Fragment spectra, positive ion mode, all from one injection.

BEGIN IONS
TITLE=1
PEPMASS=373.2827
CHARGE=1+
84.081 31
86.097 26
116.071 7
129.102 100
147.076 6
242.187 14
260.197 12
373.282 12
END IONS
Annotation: Assigned ions: 242.187 C12H24N3O2+, 129.102 C6H13N2O+, 86.097 C5H12N+, 84.081 C5H10N+. Tentatively Lys-Ile-Leu, CCC(C)C(NC(=O)C(N)CCCCN)C(=O)NC(CC(C)C)C(=O)O or a related isomer (C18H36N4O4, [M+H]+). Likely class: Polypeptides. Estimated probability 0.52. Elutes at 2.1 min.

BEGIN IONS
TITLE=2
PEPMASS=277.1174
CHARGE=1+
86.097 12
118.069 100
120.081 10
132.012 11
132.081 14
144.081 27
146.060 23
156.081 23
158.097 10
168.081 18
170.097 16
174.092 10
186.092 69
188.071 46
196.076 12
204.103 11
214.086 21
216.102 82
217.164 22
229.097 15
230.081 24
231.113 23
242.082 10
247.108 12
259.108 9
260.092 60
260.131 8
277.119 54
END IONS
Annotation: Precursor loses CH2O to 247.108, CH2O2 to 231.113. Fragments with one fitting formula: 170.097 C12H12N+, 158.097 C11H12N+, 156.081 C11H10N+, 144.081 C10H10N+, 132.081 C9H10N+, 120.081 C8H10N+, 86.097 C5H12N+. No formula scored well. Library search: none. Elutes at 2.1 min.

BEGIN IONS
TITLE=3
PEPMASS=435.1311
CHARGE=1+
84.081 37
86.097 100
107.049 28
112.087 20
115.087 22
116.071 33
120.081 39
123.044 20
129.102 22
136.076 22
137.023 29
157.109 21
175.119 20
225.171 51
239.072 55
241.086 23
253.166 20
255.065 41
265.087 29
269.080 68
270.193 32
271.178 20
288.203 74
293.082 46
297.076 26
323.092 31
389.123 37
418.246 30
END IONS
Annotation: Fragments with one fitting formula: 136.076 C8H10NO+, 129.102 C6H13N2O+, 120.081 C8H10N+, 116.071 C5H10NO2+, 115.087 C5H11N2O+, 107.049 C7H7O+, 86.097 C5H12N+, 84.081 C5H10N+. No formula scored well. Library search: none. Elutes at 2.1 min.

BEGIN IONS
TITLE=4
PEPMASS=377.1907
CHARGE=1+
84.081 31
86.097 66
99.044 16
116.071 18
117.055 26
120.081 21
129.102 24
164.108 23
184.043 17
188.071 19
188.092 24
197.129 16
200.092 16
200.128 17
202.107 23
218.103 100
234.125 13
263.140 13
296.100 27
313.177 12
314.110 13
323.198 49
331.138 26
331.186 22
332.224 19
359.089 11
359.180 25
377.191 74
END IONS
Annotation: Precursor loses H2O to 359.180, CH2O2 to 331.186. C16H29N2O8+; most likely C16H28N2O8 as [M+H]+. No structure assigned. A better scan would help confirm this. Estimated probability 0.76. Elutes at 2.1 min.

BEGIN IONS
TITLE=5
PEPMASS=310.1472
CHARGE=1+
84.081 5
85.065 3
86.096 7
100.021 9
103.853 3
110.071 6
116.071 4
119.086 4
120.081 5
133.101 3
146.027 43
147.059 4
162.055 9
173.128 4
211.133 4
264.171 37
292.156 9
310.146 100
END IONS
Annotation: Fragments with one fitting formula: 120.081 C8H10N+, 119.086 C9H11+, 116.071 C5H10NO2+, 110.071 C5H8N3+, 86.096 C5H12N+, 85.065 C5H9O+, 84.081 C5H10N+. No formula scored well. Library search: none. Elutes at 2.1 min.

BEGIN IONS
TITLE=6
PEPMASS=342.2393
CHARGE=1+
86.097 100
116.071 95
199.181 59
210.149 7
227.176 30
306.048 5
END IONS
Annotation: Fragments: 116.071 C5H10NO2+, 86.097 C5H12N+. Tentatively Ile-Ile-Pro, CCC(C)C(N)C(=O)NC(C(=O)N1CCCC1C(=O)O)C(C)CC or a related isomer (C17H31N3O4, [M+H]+). Likely class: Carboxylic acids and derivatives. Estimated probability 0.52. Elutes at 2.1 min.
Possible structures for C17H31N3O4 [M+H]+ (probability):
  Ile-Ile-Pro, CCC(C)C(N)C(=O)NC(C(=O)N1CCCC1C(=O)O)C(C)CC (25%)
  Ile-Leu-Pro, CCC(C)C(N)C(=O)NC(CC(C)C)C(=O)N1CCCC1C(=O)O (8%)
  Leu-Ile-Pro, CCC(C)C(NC(=O)C(N)CC(C)C)C(=O)N1CCCC1C(=O)O (5%)
  Leu-Leu-Pro, CC(C)CC(N)C(=O)NC(CC(C)C)C(=O)N1CCCC1C(=O)O (5%)
  something else (57%)

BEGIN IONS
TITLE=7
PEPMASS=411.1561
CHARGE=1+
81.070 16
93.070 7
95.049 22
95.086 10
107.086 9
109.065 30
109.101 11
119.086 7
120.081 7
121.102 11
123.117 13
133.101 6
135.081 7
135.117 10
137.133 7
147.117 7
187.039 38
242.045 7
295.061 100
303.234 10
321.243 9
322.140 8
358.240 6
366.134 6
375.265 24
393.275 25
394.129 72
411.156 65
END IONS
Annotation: Precursor loses NH3 to 394.129. Main product ions: 394.129 C22H20NO6+, 295.061 C17H11O5+, 187.039 C11H7O3+, 109.065 C7H9O+, 95.049 C6H7O+, 81.070 C6H9+. Best ion formula, uncertain: C22H23N2O6+. Estimated probability 0.54. Elutes at 2.1 min.

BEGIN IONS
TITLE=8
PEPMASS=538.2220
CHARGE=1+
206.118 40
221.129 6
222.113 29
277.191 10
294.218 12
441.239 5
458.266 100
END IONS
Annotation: Precursor loses SO3 to 458.266. Fragments: 458.266 C25H36N3O5+, 294.218 C16H28N3O2+, 277.191 C16H25N2O2+, 222.113 C12H16NO3+, 221.129 C12H17N2O2+, 206.118 C12H16NO2+. C25H36N3O8S+; most likely C25H35N3O8S as [M+H]+. No structure assigned. Estimated probability 0.84. Elutes at 2.1 min.

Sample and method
Species: Mus musculus
MS platform: Q Exactive
Study design: Fecal metabolomics of mice lacking the bile acid regulators Fxr and Shp (double knockout) and wild type, of both sexes, to study sex differences in bile acid excretion and liver cancer risk. Two samples come from mice given a bile acid sequestrant (cholestyramine).
Material: feces
Method: LC-MS/MS positive mode, Q Exactive, C18
Extract: 50% methanol in water
Title: Sex differences in HCC mouse fecal
